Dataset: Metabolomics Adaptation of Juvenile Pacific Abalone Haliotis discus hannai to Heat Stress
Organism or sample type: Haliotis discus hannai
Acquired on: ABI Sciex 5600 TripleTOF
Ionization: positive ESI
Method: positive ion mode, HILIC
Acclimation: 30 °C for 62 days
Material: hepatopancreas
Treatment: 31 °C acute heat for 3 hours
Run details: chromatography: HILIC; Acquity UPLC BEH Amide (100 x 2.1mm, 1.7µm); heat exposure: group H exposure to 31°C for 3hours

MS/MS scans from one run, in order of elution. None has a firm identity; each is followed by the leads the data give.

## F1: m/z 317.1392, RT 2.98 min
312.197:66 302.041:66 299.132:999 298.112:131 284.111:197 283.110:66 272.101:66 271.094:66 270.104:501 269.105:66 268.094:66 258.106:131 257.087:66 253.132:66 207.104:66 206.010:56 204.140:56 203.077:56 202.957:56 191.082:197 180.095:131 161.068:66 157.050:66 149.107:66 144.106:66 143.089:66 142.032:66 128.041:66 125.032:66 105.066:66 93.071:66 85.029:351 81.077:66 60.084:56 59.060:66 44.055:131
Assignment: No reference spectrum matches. Formula candidates: C17H22N2O2P+, score 0.82. If right, neutral C17H21N2O2P, [M+H]+. Precursor loses H2O to 299.132. By mass alone: 93.071 C7H9+, 59.060 C2H7N2+.

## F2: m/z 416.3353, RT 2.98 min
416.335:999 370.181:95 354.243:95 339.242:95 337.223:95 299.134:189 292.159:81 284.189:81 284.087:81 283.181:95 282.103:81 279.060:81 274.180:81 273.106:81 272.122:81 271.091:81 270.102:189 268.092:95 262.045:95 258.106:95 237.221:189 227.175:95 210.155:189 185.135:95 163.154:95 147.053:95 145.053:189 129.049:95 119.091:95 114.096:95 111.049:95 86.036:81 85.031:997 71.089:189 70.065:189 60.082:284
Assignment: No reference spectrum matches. No formula scored well. By mass alone: 70.065 C4H8N+, 60.082 C3H10N+. Commonly read as 70.065 (proline immonium), though other structures fit.

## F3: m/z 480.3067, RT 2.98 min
480.307:310[C23H47NO7P+ precursor] 462.291:100 339.288:210 184.073:999[C5H15NO4P+] 104.109:936[C5H14NO+] 86.099:109[C5H12N+] 44.054:72
Assignment: The ion is C23H47NO7P+. Class: Glycerophospholipids. A better scan would help confirm this.

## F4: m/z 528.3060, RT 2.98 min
510.341:70 485.266:70[C25H42O7P+ (loss of C2H5N)] 467.259:47[C25H40O6P+ (loss of C2H7NO)] 387.281:825 386.095:47 356.298:70[C24H38NO+ (loss of C3H9O6P)] 329.273:47 313.258:47[C22H33O+] 311.256:172 297.242:47 242.114:47 216.065:47[C5H15NO6P+] 215.182:47[C16H23+] 183.207:94 173.018:70 168.080:457[C5H15NO3P+] 159.119:70[C12H15+] 133.100:47 131.084:47 129.055:999[C6H9O3+] 127.148:117[C9H19+] 124.023:47 121.104:70 113.135:206[C8H17+] 111.044:161[C6H7O2+] 104.108:137[C5H14NO+] 101.062:47[C5H9O2+] 99.119:186[C7H15+] 97.106:47 95.087:47[C7H11+] 86.097:47[C5H12N+] 85.103:397[C6H13+] 71.087:496[C5H11+] 62.063:155 57.075:117 44.051:285[C2H6N+]
Assignment: Ion C27H47NO7P+, likely [M+H]+ of C27H46NO7P; structure open. Class: Glycerophospholipids. A better scan would help confirm this.

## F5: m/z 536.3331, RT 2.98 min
503.097:125 415.034:161 387.292:64[C25H39O3+ (loss of CH12NO5P)] 341.014:64 281.049:332 221.086:85 184.073:999[C5H15NO4P+] 147.065:151[C6H11O4+] 104.110:64
Assignment: Tentative composition C26H51NO8P+. A better scan would help confirm this.

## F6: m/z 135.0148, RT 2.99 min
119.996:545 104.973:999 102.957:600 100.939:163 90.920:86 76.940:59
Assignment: Likely inorganic or metal-containing ion.

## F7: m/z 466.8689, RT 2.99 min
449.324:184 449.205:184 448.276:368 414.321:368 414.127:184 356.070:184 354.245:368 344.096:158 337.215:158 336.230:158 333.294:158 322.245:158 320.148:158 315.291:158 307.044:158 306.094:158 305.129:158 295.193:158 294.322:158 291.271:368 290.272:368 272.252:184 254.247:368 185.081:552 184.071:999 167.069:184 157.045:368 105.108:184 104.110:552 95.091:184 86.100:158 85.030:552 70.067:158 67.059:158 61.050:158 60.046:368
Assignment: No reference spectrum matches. No formula scored well. By mass alone: 85.030 C4H5O2+, 70.067 C4H8N+, 60.046 C2H6NO+. Commonly read as 70.067 (proline immonium), though other structures fit.

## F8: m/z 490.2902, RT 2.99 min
468.302:443 450.296:140 184.075:999 104.110:602 86.099:45[C5H12N+]
Assignment: The ion is C22H46NNaO7P+. A better scan would help confirm this.

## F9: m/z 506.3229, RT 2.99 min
488.348:136 459.241:81 447.176:54 441.223:54 365.298:700 361.275:648[C23H37O3+ (loss of C2H12NO4P)] 360.266:54[C19H39NO3P+ (loss of C6H10O4)] 334.314:81[C22H40NO+ (loss of C3H9O6P)] 330.276:109 291.280:54 287.241:54 273.254:54 269.228:54[C20H29+] 243.213:54[C18H27+] 203.182:54[C15H23+] 198.054:54[C5H13NO5P+] 185.129:54 184.071:54 168.078:999[C5H15NO3P+] 161.095:81 155.017:54 150.069:54 135.118:54[C10H15+] 131.086:54[C10H11+] 123.118:54[C9H15+] 107.088:54 104.110:136 95.091:54 91.056:54[C7H7+] 86.104:54 62.063:136 44.051:549[C2H6N+]
Assignment: The ion is C25H49NO7P+. Class: Glycerophospholipids. A better scan would help confirm this.

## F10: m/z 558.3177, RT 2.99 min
540.301:59 506.345:59 461.185:65 365.301:59 184.075:999 104.109:88[C5H14NO+]
Assignment: Tentative composition C26H50NNaO8P+. This ion alone may not settle the call.

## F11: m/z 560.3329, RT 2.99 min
560.330:89 542.325:131[C28H49NO7P+ (loss of H2O)] 480.317:48[C23H47NO7P+ (loss of C5H4O)] 184.073:999[C5H15NO4P+] 104.109:65[C5H14NO+]
Assignment: Ion C28H51NO8P+, likely [M+H]+ of C28H50NO8P; structure open. Class: Glycerophospholipids.

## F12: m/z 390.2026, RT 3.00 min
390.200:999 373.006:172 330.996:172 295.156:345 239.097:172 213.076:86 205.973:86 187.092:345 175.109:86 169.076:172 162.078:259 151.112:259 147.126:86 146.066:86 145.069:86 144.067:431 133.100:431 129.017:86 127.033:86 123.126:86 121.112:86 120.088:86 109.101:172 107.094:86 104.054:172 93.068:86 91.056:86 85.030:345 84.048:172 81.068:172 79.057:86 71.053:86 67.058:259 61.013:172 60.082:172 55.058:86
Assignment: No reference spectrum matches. No formula scored well. By mass alone: 147.126 C5H15N4O+, 85.030 C4H5O2+, 60.082 C3H10N+. Commonly read as 85.030 (the acylcarnitine marker), though other structures fit.

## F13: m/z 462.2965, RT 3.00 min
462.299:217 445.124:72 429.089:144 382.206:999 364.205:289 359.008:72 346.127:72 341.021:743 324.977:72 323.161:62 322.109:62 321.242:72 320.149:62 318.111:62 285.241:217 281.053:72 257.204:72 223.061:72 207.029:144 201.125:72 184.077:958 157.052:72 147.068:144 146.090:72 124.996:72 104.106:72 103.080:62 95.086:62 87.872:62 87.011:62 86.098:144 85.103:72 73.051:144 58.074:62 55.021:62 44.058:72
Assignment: The ion is C23H45NO6P+. This ion alone may not settle the call.

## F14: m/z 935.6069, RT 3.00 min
932.706:64 571.410:149 526.320:43[C24H49NO9P+] 482.326:43 468.304:999 450.295:64 184.077:43 168.078:43 104.110:64
Assignment: Likely the lipid LPC 14:0 (C22H46NO7P, [2M+H]+). This ion alone may not settle the call.

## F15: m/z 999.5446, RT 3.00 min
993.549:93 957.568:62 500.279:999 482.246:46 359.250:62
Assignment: Ion C50H85N2O14P2+, likely [2M+H]+ of C25H42NO7P; structure open. This ion alone may not settle the call.
